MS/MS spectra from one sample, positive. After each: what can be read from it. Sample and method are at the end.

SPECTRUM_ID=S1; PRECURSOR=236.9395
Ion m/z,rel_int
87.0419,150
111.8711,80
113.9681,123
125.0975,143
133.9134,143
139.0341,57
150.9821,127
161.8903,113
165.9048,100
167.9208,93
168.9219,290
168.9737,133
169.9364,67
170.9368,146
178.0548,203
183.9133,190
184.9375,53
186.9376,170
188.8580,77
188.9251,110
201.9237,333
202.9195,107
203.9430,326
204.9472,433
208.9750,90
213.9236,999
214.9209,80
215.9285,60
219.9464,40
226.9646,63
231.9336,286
Reads as inorganic or metal-containing ion. (p = 0.65). Retention time: 11.1 min.

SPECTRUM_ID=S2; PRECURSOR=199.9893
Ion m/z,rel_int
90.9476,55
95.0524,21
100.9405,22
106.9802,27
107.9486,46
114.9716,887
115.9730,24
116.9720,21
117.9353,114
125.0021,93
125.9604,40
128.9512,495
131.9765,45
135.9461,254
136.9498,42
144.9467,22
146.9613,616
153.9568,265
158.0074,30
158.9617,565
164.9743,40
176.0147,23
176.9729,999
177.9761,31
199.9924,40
Reads as inorganic or metal-containing ion. (p = 0.80). Retention time: 11.0 min.

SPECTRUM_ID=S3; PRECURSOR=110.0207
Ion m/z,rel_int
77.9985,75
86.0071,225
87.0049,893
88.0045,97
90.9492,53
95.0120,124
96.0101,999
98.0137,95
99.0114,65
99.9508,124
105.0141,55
Probably not a sample metabolite as such: magnesium adduct ion, MgC2H4N3O+. This scan alone may not settle the call. (p = 0.90). Retention time: 11.1 min.

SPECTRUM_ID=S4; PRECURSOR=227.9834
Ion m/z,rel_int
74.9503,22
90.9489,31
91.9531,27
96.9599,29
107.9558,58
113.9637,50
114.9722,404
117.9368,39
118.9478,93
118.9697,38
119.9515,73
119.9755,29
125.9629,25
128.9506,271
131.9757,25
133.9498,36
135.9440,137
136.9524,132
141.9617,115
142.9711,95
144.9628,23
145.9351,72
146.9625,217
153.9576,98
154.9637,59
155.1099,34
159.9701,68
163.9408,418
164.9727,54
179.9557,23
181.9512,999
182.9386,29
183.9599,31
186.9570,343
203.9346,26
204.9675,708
Reads as inorganic or metal-containing ion. (p = 0.80). Retention time: 11.0 min.

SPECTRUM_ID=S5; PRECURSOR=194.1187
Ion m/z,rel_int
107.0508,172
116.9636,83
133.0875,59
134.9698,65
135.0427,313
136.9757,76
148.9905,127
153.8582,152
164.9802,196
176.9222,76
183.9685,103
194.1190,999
Ion formula C11H16NO2+; adduct and structure open. This scan alone may not settle the call. Retention time: 11.1 min.

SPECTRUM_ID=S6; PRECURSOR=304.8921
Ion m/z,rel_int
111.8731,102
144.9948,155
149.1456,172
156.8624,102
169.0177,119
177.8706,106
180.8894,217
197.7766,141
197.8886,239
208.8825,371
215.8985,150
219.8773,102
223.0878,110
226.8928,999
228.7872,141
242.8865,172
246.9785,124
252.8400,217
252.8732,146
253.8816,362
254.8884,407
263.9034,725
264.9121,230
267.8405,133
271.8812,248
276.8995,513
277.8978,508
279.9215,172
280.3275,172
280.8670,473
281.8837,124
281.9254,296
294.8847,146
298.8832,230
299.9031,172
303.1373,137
Reads as inorganic or metal-containing ion. (p = 0.65). Retention time: 11.1 min.

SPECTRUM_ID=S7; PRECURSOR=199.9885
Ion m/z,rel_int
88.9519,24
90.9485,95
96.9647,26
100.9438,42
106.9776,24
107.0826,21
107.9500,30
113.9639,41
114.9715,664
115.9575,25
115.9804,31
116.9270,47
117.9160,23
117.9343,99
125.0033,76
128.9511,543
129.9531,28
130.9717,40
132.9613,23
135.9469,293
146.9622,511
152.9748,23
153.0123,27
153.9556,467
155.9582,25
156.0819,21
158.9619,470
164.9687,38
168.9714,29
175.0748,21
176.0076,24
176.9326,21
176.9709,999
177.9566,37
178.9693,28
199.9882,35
Reads as inorganic or metal-containing ion. (p = 0.80). Retention time: 11.0 min.

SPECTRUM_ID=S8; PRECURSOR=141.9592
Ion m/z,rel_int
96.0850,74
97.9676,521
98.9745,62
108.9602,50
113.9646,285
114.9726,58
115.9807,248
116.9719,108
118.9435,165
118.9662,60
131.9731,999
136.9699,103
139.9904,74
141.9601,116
Reads as inorganic or metal-containing ion. (p = 0.80). Retention time: 11.1 min.

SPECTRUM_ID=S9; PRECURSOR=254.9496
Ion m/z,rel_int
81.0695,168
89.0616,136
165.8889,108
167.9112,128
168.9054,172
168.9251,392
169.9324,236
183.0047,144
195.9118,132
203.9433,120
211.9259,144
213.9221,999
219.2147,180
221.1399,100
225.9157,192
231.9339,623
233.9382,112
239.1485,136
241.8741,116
Reads as inorganic or metal-containing ion. (p = 0.65). Retention time: 11.0 min.

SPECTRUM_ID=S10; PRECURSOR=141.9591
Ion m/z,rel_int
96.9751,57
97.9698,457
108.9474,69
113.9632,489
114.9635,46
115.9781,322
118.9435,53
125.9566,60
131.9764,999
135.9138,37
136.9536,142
Reads as inorganic or metal-containing ion. (p = 0.80). Retention time: 11.1 min.

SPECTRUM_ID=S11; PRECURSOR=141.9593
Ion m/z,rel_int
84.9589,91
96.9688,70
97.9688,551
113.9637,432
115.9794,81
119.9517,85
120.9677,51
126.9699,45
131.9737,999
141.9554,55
Reads as inorganic or metal-containing ion. (p = 0.80). Retention time: 11.0 min.

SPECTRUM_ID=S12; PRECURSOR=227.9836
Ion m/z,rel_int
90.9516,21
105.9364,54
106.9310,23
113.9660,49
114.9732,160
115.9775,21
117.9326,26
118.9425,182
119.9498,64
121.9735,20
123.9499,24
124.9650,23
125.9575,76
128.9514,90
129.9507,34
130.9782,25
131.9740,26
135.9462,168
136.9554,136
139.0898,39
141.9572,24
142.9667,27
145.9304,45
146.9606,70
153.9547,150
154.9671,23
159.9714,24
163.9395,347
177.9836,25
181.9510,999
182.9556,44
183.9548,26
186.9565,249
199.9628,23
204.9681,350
Reads as inorganic or metal-containing ion. (p = 0.80). Retention time: 11.0 min.

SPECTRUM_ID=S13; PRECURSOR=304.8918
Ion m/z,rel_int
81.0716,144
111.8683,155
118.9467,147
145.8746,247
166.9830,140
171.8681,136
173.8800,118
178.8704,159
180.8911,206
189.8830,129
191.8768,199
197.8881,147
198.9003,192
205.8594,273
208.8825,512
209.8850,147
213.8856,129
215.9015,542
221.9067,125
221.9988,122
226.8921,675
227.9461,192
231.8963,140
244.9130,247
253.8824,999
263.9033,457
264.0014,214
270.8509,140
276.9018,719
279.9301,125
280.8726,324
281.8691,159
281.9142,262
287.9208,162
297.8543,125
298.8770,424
Reads as inorganic or metal-containing ion. (p = 0.65). Retention time: 11.0 min.

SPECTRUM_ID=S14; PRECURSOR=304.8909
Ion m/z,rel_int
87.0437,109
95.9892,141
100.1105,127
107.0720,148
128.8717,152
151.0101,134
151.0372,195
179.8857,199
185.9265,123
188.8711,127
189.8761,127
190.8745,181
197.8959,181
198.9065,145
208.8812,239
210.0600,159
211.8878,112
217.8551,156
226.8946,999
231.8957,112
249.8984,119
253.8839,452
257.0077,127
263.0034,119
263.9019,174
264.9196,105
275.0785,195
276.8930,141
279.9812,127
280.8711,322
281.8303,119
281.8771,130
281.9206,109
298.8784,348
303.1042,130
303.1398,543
Best ion formula, uncertain: C6H3BrNaO8+. Much of the strong signal is not assigned to this ion. Retention time: 11.1 min.

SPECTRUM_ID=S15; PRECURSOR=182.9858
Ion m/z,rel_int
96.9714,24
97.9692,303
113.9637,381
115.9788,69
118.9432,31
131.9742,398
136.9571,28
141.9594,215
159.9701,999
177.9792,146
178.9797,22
Reads as inorganic or metal-containing ion. (p = 0.80). Retention time: 11.0 min.

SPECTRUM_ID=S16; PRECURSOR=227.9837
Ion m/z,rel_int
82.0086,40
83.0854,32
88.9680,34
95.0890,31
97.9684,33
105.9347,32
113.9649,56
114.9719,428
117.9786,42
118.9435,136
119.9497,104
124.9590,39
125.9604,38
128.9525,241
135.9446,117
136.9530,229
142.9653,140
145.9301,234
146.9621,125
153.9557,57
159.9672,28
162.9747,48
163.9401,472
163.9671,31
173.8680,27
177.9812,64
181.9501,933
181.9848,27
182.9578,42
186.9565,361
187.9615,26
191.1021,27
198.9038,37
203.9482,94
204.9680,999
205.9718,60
Reads as inorganic or metal-containing ion. (p = 0.80). Retention time: 11.0 min.

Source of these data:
Organism or sample type: Homo sapiens
MS platform: maXis
Sample metadata: method: maXis QTOF LC-MS
Title: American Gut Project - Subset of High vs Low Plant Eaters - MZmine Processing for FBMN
